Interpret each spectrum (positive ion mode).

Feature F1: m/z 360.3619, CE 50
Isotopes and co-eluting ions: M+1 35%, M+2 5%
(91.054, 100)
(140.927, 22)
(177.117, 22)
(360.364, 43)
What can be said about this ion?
Tentative composition C25H46N+. Confidence 0.89. RT = 253 s.
Annotated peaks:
- m/z 91.054 C7H7+
- m/z 360.364 precursor

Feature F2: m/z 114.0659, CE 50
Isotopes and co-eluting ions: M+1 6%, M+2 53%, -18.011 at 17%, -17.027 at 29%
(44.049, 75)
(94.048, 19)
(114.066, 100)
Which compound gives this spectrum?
Ion C4H8N3O+, likely [M+H]+ of C4H7N3O; structure open. This scan alone may not settle the call. Confidence 0.78. RT = 254 s.
Possible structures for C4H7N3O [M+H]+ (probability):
- Creatinine, CN1CC(=O)NC1=N 33%
- none of these 67%
Annotated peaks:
- m/z 44.049 C2H6N+ (C2H2N2O lost)
- m/z 114.066 precursor

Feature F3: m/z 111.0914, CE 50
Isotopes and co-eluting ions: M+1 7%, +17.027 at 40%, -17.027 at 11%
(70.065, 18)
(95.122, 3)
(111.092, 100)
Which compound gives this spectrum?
The ion is C6H11N2+. This scan alone may not settle the call. Confidence 0.97. RT = 255 s.
Annotated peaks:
- m/z 70.065 C4H8N+ (C2H3N lost)
- m/z 111.092 precursor

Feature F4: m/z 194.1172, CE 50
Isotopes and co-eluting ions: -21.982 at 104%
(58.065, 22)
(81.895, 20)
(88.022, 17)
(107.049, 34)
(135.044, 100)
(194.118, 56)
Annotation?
Precursor loses C3H9N to 135.044. RT = 255 s

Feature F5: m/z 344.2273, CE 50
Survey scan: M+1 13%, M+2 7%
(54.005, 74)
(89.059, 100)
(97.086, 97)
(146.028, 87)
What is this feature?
[M+NH4]+ of C14H30O8; a weak lead is heptaethylene glycol, OCCOCCOCCOCCOCCOCCOCCO or something close to it. RT = 255 s

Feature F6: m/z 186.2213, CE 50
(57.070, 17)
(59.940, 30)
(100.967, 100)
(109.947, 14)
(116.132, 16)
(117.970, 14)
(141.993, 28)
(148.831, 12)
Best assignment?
Tentative composition C12H28N+. Much of the strong signal is not assigned to this ion. The spectrum may be mixed. RT = 255 s

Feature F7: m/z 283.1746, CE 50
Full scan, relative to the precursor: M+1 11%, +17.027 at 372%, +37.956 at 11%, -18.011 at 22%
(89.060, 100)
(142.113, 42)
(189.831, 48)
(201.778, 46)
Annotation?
Tentative composition C12H27O7+. Much of the strong signal is not assigned to this ion. RT = 255 s

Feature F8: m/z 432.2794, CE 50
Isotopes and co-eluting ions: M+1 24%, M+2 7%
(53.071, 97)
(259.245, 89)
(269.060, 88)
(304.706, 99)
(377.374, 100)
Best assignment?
Tentative composition C18H42NO10+. This scan alone may not settle the call. Much of the strong signal is not assigned to this ion. RT = 256 s

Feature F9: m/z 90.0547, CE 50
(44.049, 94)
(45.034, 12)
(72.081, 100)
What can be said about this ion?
The ion is C3H8NO2+. Confidence 1.00. The spectrum may be mixed. RT = 257 s.
Possible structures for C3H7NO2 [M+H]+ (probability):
- beta-Alanine, NCCC(=O)O 26%
- none of these 74%
Annotated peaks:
- m/z 44.049 C2H6N+ (CH2O2 lost)
- m/z 45.034 C2H5O+ (CH3NO lost)

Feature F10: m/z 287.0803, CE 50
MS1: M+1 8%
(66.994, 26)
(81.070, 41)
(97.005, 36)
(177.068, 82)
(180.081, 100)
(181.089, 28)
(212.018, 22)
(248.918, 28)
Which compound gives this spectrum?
Ion C9H21O6P2+, likely [M+H]+ of C9H20O6P2; structure open. Confidence 0.71. RT = 257 s.
Possible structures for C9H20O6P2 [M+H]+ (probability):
- CCC1(COP(C)(=O)OC)COP(C)(=O)OC1 39%
- none of these 61%
Annotated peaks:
- m/z 81.070 C6H9+
- m/z 97.005 CH6O3P+
- m/z 177.068 C7H14O3P+

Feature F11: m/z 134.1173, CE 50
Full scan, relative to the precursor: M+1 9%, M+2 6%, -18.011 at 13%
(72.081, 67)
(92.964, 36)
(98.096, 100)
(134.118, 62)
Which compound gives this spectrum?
Ion C6H16NO2+, likely [M+H]+ of C6H15NO2; structure open. Confidence 0.80. RT = 257 s.
Possible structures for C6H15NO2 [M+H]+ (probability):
- Ethyl diethanolamine, CCN(CCO)CCO 28%
- 3-(dimethylamino)butane-1,2-diol, CC(C(O)CO)N(C)C 5%
- Diisopropanolamine, CC(O)CNCC(C)O 5%
- none of these 62%
Annotated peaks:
- m/z 72.081 C4H10N+ (C2H6O2 lost)
- m/z 98.096 C6H12N+ (2 H2O lost)
- m/z 134.118 precursor

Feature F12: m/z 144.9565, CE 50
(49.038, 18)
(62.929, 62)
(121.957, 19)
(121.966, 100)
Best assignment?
Reads as inorganic or metal-containing ion. Confidence 0.65. The spectrum may be mixed. RT = 257 s

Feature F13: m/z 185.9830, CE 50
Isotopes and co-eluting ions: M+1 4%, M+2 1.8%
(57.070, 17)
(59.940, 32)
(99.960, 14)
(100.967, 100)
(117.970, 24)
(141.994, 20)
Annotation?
Reads as inorganic or metal-containing ion. Confidence 0.80. RT = 258 s

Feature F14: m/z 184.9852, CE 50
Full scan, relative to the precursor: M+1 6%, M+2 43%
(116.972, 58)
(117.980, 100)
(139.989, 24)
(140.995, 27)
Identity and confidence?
Reads as inorganic or metal-containing ion. Confidence 0.65. RT = 258 s

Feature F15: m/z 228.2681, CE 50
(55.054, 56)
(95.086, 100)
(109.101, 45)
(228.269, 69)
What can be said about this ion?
Tentative composition C15H34N+. The spectrum may be mixed. RT = 258 s

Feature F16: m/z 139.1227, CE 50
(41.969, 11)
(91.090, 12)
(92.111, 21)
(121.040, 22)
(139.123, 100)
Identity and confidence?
The ion is C8H15N2+. This scan alone may not settle the call. The spectrum may be mixed. RT = 259 s

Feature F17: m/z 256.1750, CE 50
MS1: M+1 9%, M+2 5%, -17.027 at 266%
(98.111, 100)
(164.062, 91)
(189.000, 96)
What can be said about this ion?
The ion is C10H26NO6+. Another ion of the same compound would help confirm this. Much of the strong signal is not assigned to this ion. RT = 259 s

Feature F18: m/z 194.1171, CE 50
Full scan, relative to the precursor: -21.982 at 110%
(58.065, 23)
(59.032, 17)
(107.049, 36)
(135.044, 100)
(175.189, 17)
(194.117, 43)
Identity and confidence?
Precursor loses C3H9N to 135.044. RT = 260 s

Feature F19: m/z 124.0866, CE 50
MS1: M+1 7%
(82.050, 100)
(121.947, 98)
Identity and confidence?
The ion is C6H10N3+. This scan alone may not settle the call. RT = 260 s

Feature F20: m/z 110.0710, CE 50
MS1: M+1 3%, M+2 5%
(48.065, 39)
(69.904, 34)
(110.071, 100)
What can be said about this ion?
The ion is C5H8N3+. This scan alone may not settle the call. RT = 260 s

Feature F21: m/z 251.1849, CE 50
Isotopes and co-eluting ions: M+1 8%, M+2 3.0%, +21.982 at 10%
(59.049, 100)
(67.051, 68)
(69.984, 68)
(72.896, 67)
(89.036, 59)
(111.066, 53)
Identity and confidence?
The ion is C12H27O5+. This scan alone may not settle the call. Much of the strong signal is not assigned to this ion. RT = 260 s

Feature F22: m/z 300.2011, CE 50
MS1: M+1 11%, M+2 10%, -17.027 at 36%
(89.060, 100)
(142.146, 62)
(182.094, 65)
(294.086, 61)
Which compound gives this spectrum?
Tentative composition C12H30NO7+. This scan alone may not settle the call. Confidence 0.70. RT = 260 s.
Possible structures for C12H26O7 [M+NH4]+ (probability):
- Hexaethylene glycol, OCCOCCOCCOCCOCCOCCO 30%
- none of these 70%
Annotated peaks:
- m/z 89.060 C4H9O2+
- m/z 182.094 C10H14O3+•

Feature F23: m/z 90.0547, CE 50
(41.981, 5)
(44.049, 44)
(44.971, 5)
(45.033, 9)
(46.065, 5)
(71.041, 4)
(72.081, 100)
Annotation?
The ion is C3H8NO2+. The spectrum may be mixed. RT = 261 s

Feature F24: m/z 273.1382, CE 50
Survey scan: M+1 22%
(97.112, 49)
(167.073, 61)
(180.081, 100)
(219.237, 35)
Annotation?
The ion is C19H17N2+. This scan alone may not settle the call. Confidence 0.97. RT = 261 s.
Possible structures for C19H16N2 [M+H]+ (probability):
- 9-(2-pyridin-2-ylethyl)carbazole, c1ccc(CCn2c3ccccc3c3ccccc32)nc1 7%
- 9-(2-pyridin-4-ylethyl)carbazole, c1ccc2c(c1)c1ccccc1n2CCc1ccncc1 5%
- none of these 88%
Annotated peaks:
- m/z 167.073 C12H9N+•
- m/z 180.081 C13H10N+ (C6H7N lost)

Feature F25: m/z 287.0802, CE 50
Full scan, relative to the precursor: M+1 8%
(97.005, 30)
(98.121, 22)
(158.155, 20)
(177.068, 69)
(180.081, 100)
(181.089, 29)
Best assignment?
Tentative composition C9H21O6P2+. This scan alone may not settle the call. Much of the strong signal is not assigned to this ion. RT = 261 s

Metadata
MS platform: Thermo Orbitrap Exploris 240
Run type: blank
Project: A Metabolite-Based Resistance Mechanism Against Malaria
Repository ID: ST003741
